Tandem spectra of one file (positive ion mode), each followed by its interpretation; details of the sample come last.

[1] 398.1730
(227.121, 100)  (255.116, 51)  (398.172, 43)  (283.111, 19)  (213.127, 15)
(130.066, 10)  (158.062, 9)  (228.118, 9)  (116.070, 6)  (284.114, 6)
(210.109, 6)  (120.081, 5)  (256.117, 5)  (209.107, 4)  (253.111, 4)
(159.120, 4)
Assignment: Ion C21H24N3O5+, likely [M+H]+ of C21H23N3O5; structure open. (p = 0.82). Elutes at 3.6 min.
Ranked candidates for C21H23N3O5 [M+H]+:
- O=C(Cc1c[nH]c2ccccc12)C(=O)N1CCCC1C(=O)N1CCCC1C(=O)O (in silico) 21%
- not listed 79%

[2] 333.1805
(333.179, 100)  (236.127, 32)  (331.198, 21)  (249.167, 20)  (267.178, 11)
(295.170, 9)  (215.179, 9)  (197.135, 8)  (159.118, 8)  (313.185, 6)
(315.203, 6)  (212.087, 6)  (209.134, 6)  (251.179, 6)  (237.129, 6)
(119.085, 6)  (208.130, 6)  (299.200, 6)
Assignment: Tentative composition C16H26N2NaO4+. A better scan would help confirm this. Elutes at 3.6 min.

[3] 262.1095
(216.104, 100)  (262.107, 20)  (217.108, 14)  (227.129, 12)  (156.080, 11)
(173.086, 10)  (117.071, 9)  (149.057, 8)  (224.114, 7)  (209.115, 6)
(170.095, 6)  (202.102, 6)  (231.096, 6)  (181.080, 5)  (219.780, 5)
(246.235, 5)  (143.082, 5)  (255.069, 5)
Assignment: Composition C14H16NO4+; not identified further. A better scan would help confirm this. (p = 0.93). Elutes at 3.7 min.

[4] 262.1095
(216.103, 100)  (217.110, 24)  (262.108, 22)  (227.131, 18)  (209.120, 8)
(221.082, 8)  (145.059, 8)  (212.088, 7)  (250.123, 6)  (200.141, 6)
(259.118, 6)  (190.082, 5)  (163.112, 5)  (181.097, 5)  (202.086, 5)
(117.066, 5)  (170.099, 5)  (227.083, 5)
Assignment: Tentative composition C14H16NO4+. (p = 0.57). Elutes at 3.7 min.

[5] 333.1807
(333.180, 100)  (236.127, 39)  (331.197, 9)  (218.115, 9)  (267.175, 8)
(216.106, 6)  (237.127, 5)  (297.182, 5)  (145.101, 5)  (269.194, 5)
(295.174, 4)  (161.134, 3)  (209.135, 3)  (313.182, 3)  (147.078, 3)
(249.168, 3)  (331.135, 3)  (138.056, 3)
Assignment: Tentative composition C16H26N2NaO4+. A better scan would help confirm this. (p = 0.82). Elutes at 3.7 min.

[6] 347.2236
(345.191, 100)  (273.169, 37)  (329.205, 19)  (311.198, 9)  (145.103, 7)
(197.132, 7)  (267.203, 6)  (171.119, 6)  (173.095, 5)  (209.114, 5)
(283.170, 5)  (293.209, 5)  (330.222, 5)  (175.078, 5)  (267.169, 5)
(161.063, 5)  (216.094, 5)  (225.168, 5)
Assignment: Composition C21H31O4+; not identified further. A better scan would help confirm this. Some main peaks are unassigned, so the spectrum may be mixed. Elutes at 3.7 min.

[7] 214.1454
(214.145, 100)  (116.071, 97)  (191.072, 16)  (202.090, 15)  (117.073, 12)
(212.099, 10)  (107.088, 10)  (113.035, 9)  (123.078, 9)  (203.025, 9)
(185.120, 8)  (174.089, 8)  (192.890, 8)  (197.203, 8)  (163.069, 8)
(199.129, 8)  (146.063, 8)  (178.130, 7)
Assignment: Tentative composition C11H20NO3+. A better scan would help confirm this. (p = 0.89). Elutes at 3.7 min.

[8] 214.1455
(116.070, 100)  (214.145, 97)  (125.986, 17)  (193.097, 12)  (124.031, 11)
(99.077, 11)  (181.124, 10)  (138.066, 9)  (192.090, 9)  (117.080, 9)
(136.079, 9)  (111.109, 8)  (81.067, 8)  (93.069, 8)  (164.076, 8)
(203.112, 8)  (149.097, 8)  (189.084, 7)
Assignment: Tentative composition C11H20NO3+. (p = 0.61). Elutes at 3.7 min.

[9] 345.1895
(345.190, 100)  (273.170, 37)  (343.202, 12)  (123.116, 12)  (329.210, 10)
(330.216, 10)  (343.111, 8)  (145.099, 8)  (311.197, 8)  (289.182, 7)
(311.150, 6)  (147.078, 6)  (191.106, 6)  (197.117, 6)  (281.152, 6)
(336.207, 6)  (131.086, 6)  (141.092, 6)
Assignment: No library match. Formula: undetermined. Elutes at 3.7 min.

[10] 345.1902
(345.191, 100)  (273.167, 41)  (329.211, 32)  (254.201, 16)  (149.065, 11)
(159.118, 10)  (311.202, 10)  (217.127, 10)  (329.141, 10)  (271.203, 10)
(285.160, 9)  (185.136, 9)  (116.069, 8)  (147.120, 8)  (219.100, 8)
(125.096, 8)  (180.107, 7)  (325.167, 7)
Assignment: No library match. Formula: undetermined. Precursor loses H2S to 311.202. Low-mass fragments fit 159.118 C12H15+. Elutes at 3.8 min.

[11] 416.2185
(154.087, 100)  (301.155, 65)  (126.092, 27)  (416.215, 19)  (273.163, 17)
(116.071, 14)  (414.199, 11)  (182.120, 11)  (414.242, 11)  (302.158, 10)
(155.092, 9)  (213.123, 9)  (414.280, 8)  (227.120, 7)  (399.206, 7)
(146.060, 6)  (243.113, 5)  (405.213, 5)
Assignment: Ion C22H30N3O5+, likely [M+H]+ of C22H29N3O5; structure open. A better scan would help confirm this. (p = 0.91). Elutes at 3.8 min.

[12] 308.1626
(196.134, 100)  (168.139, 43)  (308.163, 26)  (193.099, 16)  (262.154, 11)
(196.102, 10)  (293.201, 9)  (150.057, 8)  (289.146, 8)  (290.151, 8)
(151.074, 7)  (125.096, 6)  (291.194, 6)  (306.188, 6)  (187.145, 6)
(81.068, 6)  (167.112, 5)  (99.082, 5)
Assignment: [M+H]+ of C15H21N3O4; best candidate, uncertain: O=C(O)c1cn(CC2CCC3CNC(C(=O)O)CC3C2)cn1. (p = 0.68). Elutes at 3.8 min.
Ranked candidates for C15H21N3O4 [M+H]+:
- O=C(O)c1cn(CC2CCC3CNC(C(=O)O)CC3C2)cn1 68%
- not listed 32%

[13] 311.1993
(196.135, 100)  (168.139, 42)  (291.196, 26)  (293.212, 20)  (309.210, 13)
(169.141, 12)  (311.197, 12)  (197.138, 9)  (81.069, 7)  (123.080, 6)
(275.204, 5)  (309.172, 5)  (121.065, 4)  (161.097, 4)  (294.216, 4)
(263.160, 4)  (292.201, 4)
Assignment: Ion C16H27N2O4+, likely [M+H]+ of C16H26N2O4; structure open. Likely class: Carboxylic acids and derivatives. (p = 0.75). Elutes at 3.8 min.
Ranked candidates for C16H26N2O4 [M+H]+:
- CC(C)(C)CC(=O)N1CCCC1C(=O)N1CCC(C(=O)O)C1 13%
- CCCCCC(=O)N1CCCC1C(=O)N1CCCC1C(=O)O (in silico) 6%
- not listed 81%

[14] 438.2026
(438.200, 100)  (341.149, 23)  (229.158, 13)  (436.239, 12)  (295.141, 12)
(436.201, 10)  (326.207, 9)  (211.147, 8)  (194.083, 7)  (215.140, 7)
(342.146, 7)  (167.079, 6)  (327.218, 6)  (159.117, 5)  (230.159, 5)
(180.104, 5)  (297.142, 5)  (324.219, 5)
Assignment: Ion C22H29N3NaO5+, likely [M+Na]+ of C22H29N3O5; structure open. Another ion of the same compound would help confirm this. (p = 0.84). Elutes at 3.8 min.

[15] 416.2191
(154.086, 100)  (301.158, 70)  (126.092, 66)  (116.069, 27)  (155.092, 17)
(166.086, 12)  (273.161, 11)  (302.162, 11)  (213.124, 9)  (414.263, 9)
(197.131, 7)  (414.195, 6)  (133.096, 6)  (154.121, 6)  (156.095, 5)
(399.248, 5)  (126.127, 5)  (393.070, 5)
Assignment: Ion C22H30N3O5+, likely [M+H]+ of C22H29N3O5; structure open. A better scan would help confirm this. (p = 0.93). Elutes at 3.8 min.

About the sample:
Organism: Mus musculus
Instrument: maXis
Sample: health: NASH, obese, no IgM; antibiotics: none; time: 11 months; method: reverse phase C18, ESI positive, maXis Impact HD; treatment: high-fat diet; strain: C57Bl/6; extract: ethanol-water (9:1); material: feces
Project: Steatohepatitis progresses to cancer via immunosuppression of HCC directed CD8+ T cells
